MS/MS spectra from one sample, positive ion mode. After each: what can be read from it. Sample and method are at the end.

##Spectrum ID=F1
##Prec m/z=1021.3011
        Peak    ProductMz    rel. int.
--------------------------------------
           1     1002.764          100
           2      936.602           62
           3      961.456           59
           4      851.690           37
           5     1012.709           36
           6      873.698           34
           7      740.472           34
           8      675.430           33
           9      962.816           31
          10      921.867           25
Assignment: Ion formula probably C47H54N2NaO22+. Another ion of the same compound would help confirm this. tR 1471 s.

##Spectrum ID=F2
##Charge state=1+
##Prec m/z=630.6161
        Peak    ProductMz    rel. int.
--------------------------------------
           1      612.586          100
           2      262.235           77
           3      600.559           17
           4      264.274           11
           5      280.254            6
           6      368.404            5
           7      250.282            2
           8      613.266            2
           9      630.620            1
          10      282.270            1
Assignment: Ion formula probably C42H80NO2+. This scan alone may not settle the call. Much of the strong signal is not assigned to this ion. tR 1473 s.

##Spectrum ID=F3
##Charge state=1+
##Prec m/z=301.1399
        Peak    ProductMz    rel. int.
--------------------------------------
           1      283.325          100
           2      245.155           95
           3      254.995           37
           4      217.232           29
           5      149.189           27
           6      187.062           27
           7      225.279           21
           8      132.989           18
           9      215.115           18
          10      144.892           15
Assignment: Ion formula probably C16H22NaO4+. This scan alone may not settle the call. tR 1477 s.

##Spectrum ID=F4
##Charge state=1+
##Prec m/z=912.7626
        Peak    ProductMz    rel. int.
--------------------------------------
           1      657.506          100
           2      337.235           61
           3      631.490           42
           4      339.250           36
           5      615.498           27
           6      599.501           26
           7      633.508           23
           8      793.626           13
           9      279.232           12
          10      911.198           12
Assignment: Ion formula probably C57H102NO7+. tR 1478 s.
Possible structures for C57H98O7 [M+NH4]+ (probability): CCCCCCCC=CCC=CCCCCCCCCCCCC(=O)OCC1OC(OC2CCC3(C)C(=CCC4C3CCC3(C)C(C(C)CCCC(C)C)CCC43)C2)C(O)C(O)C1O 13%; CCCCCC=CCC=CCCCCCCCCCCCC(=O)OCC1OC(OC2CCC3(C)C(=CCC4C3CCC3(C)C(C(C)CCC(CC)C(C)C)CCC43)C2)C(O)C(O)C1O 5%; CCCCCCCCC=CCCCCCCCCCCCC(=O)OCC1OC(OC2CCC3(C)C(=CCC4C3CCC3(C)C(C(C)C=CC(CC)C(C)C)CCC43)C2)C(O)C(O)C1O 3%; other 79%

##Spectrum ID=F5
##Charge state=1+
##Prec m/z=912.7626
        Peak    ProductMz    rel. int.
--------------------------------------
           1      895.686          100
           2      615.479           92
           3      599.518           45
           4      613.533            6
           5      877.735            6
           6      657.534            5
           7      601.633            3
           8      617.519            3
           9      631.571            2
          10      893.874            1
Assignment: Ion formula probably C57H102NO7+. This scan alone may not settle the call. Much of the strong signal is not assigned to this ion. tR 1478 s.

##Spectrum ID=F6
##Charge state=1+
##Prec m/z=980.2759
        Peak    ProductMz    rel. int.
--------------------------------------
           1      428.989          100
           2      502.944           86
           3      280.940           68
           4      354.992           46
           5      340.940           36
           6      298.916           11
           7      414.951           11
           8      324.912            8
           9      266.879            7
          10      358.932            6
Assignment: C45H51NNaO22+; most likely C45H51NO22 as [M+Na]+. No structure assigned. This scan alone may not settle the call. tR 1480 s.

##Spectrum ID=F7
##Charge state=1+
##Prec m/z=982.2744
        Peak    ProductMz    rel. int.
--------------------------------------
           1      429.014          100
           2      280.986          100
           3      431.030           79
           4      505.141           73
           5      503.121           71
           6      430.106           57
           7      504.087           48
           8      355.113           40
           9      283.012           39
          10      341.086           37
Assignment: Ion formula probably C43H52NO25+. This scan alone may not settle the call. tR 1480 s.

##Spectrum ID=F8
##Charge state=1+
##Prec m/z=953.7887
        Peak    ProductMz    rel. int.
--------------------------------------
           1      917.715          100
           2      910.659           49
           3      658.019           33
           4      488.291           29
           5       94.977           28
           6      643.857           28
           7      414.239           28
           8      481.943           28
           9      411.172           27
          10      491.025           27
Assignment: Ion formula probably C59H105N2O7+. Another ion of the same compound would help confirm this. tR 1483 s.

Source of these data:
Sample origin: Homo sapiens
Acquired on: LTQ Velos ETD
Material: blood plasma
Method: LC-MS/MS lipidomics positive mode
Clinical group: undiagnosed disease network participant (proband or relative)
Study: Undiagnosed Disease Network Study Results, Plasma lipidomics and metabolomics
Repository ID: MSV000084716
